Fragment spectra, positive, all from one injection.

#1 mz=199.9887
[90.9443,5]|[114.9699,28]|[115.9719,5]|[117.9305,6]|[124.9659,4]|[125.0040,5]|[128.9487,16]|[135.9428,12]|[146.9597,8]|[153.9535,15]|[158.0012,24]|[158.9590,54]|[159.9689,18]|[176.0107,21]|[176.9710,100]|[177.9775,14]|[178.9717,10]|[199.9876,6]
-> Reads as inorganic or metal-containing ion. Estimated probability 0.80. Elutes at 14.9 min.

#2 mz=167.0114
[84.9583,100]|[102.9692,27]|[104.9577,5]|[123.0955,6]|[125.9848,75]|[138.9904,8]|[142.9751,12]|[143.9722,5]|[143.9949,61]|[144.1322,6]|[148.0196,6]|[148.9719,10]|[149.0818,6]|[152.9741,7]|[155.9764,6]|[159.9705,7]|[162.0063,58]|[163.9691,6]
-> Probably not a sample metabolite as such: calcium adduct ion, CaC5H7N2O2+. This scan alone may not settle the call. Estimated probability 0.84. Elutes at 14.9 min.

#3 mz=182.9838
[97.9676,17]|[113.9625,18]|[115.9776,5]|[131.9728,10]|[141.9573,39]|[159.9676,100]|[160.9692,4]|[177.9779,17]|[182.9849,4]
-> Reads as inorganic or metal-containing ion. Estimated probability 0.80. Elutes at 14.9 min.

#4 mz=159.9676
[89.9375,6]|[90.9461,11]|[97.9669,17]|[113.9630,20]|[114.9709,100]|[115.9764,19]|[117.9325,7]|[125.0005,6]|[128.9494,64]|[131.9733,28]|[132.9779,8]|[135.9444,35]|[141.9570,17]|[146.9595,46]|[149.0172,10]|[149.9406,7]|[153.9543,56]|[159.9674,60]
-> Reads as inorganic or metal-containing ion. Estimated probability 0.80. Elutes at 14.9 min.

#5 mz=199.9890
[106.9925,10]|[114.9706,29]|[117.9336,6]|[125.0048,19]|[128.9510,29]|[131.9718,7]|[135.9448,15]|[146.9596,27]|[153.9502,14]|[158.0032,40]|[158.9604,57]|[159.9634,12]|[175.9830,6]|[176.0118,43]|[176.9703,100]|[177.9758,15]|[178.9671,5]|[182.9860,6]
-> Reads as inorganic or metal-containing ion. Estimated probability 0.80. Elutes at 14.9 min.

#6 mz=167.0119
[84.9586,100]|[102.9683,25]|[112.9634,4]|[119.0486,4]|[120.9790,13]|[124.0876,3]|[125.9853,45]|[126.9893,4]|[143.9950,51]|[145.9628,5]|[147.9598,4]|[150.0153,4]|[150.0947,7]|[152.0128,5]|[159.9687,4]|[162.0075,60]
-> Reads as inorganic or metal-containing ion. Estimated probability 0.80. Elutes at 14.9 min.

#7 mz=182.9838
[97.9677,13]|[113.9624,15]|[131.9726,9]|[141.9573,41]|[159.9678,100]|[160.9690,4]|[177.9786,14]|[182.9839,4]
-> Reads as inorganic or metal-containing ion. Estimated probability 0.80. Elutes at 14.9 min.

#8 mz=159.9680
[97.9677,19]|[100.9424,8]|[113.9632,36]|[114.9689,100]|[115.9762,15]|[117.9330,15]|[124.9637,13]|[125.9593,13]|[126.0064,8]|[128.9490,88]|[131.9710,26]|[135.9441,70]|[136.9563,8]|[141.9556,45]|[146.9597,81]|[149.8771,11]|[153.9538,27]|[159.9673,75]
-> Reads as inorganic or metal-containing ion. Estimated probability 0.80. Elutes at 14.9 min.

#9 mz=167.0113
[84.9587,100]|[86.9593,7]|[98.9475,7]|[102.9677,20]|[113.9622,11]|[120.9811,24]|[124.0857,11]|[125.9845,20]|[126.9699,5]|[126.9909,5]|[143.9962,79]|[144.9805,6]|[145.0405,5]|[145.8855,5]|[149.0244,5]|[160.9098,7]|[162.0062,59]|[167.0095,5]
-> Reads as inorganic or metal-containing ion. Estimated probability 0.80. Elutes at 14.9 min.

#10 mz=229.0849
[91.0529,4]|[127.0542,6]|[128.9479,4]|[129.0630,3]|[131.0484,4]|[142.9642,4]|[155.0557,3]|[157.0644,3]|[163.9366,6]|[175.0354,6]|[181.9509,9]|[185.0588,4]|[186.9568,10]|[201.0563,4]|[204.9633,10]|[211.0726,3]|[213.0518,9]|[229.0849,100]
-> Tentative composition C14H13O3+. Elutes at 15.0 min.

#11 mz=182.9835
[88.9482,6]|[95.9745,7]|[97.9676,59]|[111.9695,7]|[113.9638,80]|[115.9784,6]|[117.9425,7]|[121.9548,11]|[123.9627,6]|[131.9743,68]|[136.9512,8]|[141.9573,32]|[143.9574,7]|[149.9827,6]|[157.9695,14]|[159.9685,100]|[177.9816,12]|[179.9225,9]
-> Reads as inorganic or metal-containing ion. Estimated probability 0.80. Elutes at 15.0 min.

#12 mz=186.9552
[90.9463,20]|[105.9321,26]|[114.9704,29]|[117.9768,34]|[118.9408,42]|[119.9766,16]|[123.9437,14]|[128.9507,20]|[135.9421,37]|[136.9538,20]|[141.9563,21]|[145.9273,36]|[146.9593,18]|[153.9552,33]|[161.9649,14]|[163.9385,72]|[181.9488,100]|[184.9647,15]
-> Reads as inorganic or metal-containing ion. Estimated probability 0.80. Elutes at 15.0 min.

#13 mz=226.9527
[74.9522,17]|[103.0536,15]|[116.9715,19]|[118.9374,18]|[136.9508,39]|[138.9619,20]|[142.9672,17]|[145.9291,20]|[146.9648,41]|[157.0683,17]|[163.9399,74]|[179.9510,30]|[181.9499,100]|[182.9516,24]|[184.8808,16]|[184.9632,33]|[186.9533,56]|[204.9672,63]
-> Reads as inorganic or metal-containing ion. Estimated probability 0.65. Elutes at 15.0 min.

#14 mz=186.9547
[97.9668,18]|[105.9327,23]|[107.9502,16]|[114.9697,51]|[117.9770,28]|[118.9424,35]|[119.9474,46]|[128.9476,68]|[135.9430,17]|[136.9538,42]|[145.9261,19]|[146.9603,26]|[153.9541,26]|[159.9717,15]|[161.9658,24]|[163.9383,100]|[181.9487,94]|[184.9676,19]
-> Reads as inorganic or metal-containing ion. Estimated probability 0.80. Elutes at 15.0 min.

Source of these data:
Source: Citrus sinensis
MS platform: maXis 4G
Preparation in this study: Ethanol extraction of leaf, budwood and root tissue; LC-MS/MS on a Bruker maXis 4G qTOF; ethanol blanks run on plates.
Setting: orchard grove
Strain: Temple scion
Genotype: rootstock Cleopatra Mandarin
Material: Leaf
Disease rating: 3
Extract: ethanol
Data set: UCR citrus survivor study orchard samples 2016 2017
Keywords: citrus, HLB, greening, leaf, orange, orchard
